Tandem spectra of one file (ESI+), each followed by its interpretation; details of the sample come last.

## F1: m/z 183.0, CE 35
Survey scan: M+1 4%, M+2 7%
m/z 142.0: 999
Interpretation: Likely inorganic or metal-containing ion. tR 405 s.

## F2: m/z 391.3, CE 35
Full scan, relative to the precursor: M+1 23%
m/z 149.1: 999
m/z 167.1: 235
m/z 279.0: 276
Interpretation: Best ion formula, uncertain: C24H39O4+. This scan alone may not settle the call. tR 687 s.

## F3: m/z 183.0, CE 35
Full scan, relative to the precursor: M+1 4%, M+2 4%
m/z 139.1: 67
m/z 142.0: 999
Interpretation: Likely inorganic or metal-containing ion. tR 921 s.

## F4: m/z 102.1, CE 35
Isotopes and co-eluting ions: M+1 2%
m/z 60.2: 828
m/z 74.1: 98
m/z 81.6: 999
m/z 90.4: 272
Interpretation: Best ion formula, uncertain: C5H12NO+. This scan alone may not settle the call. tR 2576 s.

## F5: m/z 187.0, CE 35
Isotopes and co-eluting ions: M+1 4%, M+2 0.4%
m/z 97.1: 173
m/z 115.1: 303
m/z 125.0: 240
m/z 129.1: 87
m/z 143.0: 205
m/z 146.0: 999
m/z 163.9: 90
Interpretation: Likely inorganic or metal-containing ion. This scan alone may not settle the call. tR 67 s.

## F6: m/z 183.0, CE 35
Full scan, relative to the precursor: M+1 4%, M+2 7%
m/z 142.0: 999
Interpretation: Likely inorganic or metal-containing ion. tR 486 s.

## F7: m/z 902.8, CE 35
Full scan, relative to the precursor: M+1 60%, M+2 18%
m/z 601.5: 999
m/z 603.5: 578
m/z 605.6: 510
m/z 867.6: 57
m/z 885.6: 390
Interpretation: Best ion formula, uncertain: C57H108NO6+. Class: Glycerolipids. tR 3163 s.

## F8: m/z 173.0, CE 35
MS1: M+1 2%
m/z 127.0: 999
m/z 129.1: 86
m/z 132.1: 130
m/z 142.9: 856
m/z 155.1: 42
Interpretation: Likely inorganic or metal-containing ion. This scan alone may not settle the call. tR 454 s.

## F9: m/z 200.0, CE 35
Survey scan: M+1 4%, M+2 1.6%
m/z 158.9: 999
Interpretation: Likely inorganic or metal-containing ion. tR 1420 s.

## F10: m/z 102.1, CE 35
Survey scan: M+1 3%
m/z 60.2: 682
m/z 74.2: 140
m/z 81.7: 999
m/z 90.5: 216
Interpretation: Ion formula C5H12NO+; adduct and structure open. This scan alone may not settle the call. tR 2493 s.

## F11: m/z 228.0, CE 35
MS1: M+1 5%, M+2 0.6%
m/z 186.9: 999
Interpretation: Likely inorganic or metal-containing ion. tR 331 s.

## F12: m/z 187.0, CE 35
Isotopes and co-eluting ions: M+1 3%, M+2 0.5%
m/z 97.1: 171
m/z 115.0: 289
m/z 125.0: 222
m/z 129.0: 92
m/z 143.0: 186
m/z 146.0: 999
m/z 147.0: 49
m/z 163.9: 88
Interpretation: Likely inorganic or metal-containing ion. This scan alone may not settle the call. tR 1385 s.

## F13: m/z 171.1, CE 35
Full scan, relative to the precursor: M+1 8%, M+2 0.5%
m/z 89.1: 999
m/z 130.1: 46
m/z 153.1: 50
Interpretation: Best ion formula, uncertain: C9H19N2O+. This scan alone may not settle the call. tR 1264 s.

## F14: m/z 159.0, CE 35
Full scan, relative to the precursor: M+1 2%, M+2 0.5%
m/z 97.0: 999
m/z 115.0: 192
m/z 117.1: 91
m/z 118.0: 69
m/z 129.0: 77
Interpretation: Likely inorganic or metal-containing ion. This scan alone may not settle the call. tR 1638 s.

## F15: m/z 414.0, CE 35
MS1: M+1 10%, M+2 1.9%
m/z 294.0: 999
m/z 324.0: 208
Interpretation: Likely inorganic or metal-containing ion. tR 360 s.

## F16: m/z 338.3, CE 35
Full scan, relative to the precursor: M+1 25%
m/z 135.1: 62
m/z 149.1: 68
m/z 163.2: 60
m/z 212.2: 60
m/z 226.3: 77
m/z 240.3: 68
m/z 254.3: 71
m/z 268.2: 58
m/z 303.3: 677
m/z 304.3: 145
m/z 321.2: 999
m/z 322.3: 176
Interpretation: Best ion formula, uncertain: C22H44NO+. This spectrum alone may not be enough to confirm it. tR 2826 s.

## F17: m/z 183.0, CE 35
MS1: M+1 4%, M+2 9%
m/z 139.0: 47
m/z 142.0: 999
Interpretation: Likely inorganic or metal-containing ion. tR 684 s.

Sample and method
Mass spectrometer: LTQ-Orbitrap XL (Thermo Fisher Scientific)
Sample metadata: a blank or control run
Study: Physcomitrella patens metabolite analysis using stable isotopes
